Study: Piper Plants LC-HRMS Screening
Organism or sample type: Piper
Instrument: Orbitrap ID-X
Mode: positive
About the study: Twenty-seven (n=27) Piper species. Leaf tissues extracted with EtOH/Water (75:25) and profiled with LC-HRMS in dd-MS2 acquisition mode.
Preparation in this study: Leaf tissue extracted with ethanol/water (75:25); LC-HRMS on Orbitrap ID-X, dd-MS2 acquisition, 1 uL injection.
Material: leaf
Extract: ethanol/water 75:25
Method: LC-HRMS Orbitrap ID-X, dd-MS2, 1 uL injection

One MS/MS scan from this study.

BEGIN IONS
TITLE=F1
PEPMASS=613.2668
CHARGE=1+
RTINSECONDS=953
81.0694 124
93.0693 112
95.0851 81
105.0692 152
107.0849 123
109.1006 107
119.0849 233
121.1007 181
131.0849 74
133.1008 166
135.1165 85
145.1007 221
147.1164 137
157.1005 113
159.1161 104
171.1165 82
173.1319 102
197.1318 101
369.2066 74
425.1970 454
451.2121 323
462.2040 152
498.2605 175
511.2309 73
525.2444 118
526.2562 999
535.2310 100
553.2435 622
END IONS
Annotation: Precursor loses C2H4O2 to 553.2435, C6H10O5 to 451.2121. Fragments with one fitting formula: 173.1319 C13H17+, 171.1165 C13H15+, 159.1161 C12H15+, 157.1005 C12H13+, 147.1164 C11H15+, 145.1007 C11H13+, 135.1165 C10H15+, 133.1008 C10H13+, 131.0849 C10H11+, 121.1007 C9H13+, 119.0849 C9H11+, 109.1006 C8H13+, 107.0849 C8H11+, 105.0692 C8H9+, 95.0851 C7H11+, 93.0693 C7H9+, 81.0694 C6H9+. Candidate ion formulas, none certain: C33H41O11+, score 0.20; C34H37N4O7+, score 0.18. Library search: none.
